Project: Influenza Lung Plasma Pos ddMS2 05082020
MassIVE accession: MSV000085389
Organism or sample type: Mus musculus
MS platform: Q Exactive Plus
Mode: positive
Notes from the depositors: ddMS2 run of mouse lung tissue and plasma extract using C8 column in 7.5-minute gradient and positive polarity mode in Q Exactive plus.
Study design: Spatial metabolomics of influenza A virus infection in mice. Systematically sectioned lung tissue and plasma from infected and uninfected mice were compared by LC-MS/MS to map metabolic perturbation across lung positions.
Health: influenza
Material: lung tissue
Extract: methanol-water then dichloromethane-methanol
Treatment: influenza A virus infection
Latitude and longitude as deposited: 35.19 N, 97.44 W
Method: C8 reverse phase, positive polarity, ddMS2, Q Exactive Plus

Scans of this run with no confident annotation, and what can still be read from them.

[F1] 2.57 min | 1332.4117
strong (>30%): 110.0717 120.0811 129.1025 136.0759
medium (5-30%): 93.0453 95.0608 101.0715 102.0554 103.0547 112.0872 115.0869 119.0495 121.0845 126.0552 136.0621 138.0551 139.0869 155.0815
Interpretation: Low-mass fragments fit 120.0811 C8H10N+, 115.0869 C5H11N2O+, 112.0872 C5H10N3+, 110.0717 C5H8N3+, 103.0547 C8H7+, 102.0554 C4H8NO2+, 101.0715 C4H9N2O+, 95.0608 C5H7N2+, 93.0453 C5H5N2+. Formula: undetermined. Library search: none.

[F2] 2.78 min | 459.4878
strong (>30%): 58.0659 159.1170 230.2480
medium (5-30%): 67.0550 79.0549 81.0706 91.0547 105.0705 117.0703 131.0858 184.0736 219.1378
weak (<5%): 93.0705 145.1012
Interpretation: The ion at 230.2480 would be the monomer if this is a proton-bound dimer. Low-mass fragments fit 159.1170 C12H15+, 131.0858 C10H11+, 117.0703 C9H9+, 105.0705 C8H9+, 91.0547 C7H7+, 81.0706 C6H9+, 79.0549 C6H7+, 67.0550 C5H7+, 58.0659 C3H8N+. Formula: undetermined. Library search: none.

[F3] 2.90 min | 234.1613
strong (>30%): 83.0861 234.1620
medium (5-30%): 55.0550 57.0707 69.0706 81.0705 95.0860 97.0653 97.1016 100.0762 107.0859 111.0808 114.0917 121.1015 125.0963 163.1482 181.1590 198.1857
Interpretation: Ion formula probably C12H25ClNO+.
Chance of each structure for C12H24ClNO [M+H]+: 37% 12-chlorododecanamide, NC(=O)CCCCCCCCCCCCl; 63% not listed
Peak assignments: m/z 55.0550 C4H7+ (C8H18ClNO lost); m/z 57.0707 C4H9+ (C8H16ClNO lost); m/z 69.0706 C5H9+ (C7H16ClNO lost); m/z 81.0705 C6H9+ (C6H16ClNO lost); m/z 83.0861 C6H11+ (C6H14ClNO lost); m/z 95.0860 C7H11+ (C5H14ClNO lost); m/z 97.0653 C6H9O+ (C6H16ClN lost); m/z 97.1016 C7H13+ (C5H12ClNO lost); m/z 100.0762 C5H10NO+ (C7H15Cl lost); m/z 107.0859 C8H11+ (C4H14ClNO lost); m/z 111.0808 C7H11O+ (C5H14ClN lost); m/z 114.0917 C6H12NO+ (C6H13Cl lost); m/z 121.1015 C9H13+ (C3H12ClNO lost); m/z 125.0963 C8H13O+ (C4H12ClN lost); m/z 198.1857 C12H24NO+ (HCl lost); m/z 234.1620 C12H25ClNO+ precursor

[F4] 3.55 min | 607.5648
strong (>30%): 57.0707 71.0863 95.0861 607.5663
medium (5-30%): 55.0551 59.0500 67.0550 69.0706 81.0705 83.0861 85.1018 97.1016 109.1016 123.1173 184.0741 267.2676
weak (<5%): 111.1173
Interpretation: Ion C39H75O4+, likely [M+H-H2O]+ of C39H76O5; structure open. Class: Glycerolipids.
Peak assignments: m/z 55.0551 C4H7+; m/z 57.0707 C4H9+; m/z 59.0500 C3H7O+; m/z 67.0550 C5H7+; m/z 69.0706 C5H9+; m/z 71.0863 C5H11+; m/z 81.0705 C6H9+; m/z 83.0861 C6H11+; m/z 85.1018 C6H13+; m/z 95.0861 C7H11+; m/z 97.1016 C7H13+; m/z 109.1016 C8H13+; m/z 111.1173 C8H15+; m/z 123.1173 C9H15+; m/z 607.5663 C39H75O4+ precursor

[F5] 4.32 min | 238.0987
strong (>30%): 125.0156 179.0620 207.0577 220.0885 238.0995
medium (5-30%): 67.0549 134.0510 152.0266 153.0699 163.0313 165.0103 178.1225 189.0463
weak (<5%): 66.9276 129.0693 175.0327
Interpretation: Tentatively Ketamine, CNC1(c2ccccc2Cl)CCCCC1=O (C13H16ClNO, [M+H]+). This spectrum alone may not be enough to confirm it.
Chance of each structure for C13H16ClNO [M+H]+: 54% Ketamine, CNC1(c2ccccc2Cl)CCCCC1=O; 7% 1-(2-Chloro-N-methylbenzimidoyl)cyclopentanol, CN=C(c1ccccc1Cl)C1(O)CCCC1; 4% 1-(2-chlorophenyl)-2-methyliminocyclohexan-1-ol, CN=C1CCCCC1(O)c1ccccc1Cl; 35% not listed
Peak assignments: m/z 67.0549 C5H7+ (C8H10ClNO lost); m/z 125.0156 C7H6Cl+ (C6H11NO lost); m/z 152.0266 C8H7ClN+ (C5H10O lost); m/z 163.0313 C10H8Cl+ (C3H9NO lost); m/z 165.0103 C9H6ClO+ (C4H11N lost); m/z 178.1225 C11H16NO+ (C2HCl lost); m/z 179.0620 C11H12Cl+ (C2H5NO lost); m/z 207.0577 C12H12ClO+ (CH5N lost); m/z 238.0995 C13H17ClNO+ precursor

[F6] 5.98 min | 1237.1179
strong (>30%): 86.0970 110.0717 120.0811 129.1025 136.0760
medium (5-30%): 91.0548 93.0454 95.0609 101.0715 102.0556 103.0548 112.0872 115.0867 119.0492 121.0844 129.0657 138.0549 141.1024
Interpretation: Low-mass fragments fit 129.0657 C5H9N2O2+, 120.0811 C8H10N+, 115.0867 C5H11N2O+, 112.0872 C5H10N3+, 110.0717 C5H8N3+, 103.0548 C8H7+, 102.0556 C4H8NO2+, 101.0715 C4H9N2O+, 95.0609 C5H7N2+, 93.0454 C5H5N2+, 91.0548 C7H7+, 86.0970 C5H12N+. Formula: undetermined. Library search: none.

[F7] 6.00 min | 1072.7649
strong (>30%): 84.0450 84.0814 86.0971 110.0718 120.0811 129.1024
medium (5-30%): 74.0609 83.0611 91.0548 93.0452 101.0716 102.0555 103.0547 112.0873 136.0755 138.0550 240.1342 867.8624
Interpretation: Low-mass fragments fit 120.0811 C8H10N+, 112.0873 C5H10N3+, 110.0718 C5H8N3+, 103.0547 C8H7+, 102.0555 C4H8NO2+, 101.0716 C4H9N2O+, 93.0452 C5H5N2+, 91.0548 C7H7+, 86.0971 C5H12N+, 84.0814 C5H10N+, 84.0450 C4H6NO+, 83.0611 C4H7N2+, 74.0609 C3H8NO+. Formula: undetermined. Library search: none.

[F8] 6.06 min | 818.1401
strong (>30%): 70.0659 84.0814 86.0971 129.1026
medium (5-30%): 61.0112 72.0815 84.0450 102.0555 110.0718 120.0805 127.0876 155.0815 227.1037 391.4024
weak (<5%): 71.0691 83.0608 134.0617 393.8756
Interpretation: Low-mass fragments fit 127.0876 C6H11N2O+, 120.0805 C8H10N+, 110.0718 C5H8N3+, 102.0555 C4H8NO2+, 86.0971 C5H12N+, 84.0814 C5H10N+, 84.0450 C4H6NO+, 72.0815 C4H10N+, 70.0659 C4H8N+. Formula: undetermined. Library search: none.

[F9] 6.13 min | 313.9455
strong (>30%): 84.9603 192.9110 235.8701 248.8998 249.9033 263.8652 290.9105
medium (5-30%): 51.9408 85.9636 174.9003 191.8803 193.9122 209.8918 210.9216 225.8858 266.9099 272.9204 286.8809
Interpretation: Likely inorganic or metal-containing ion.
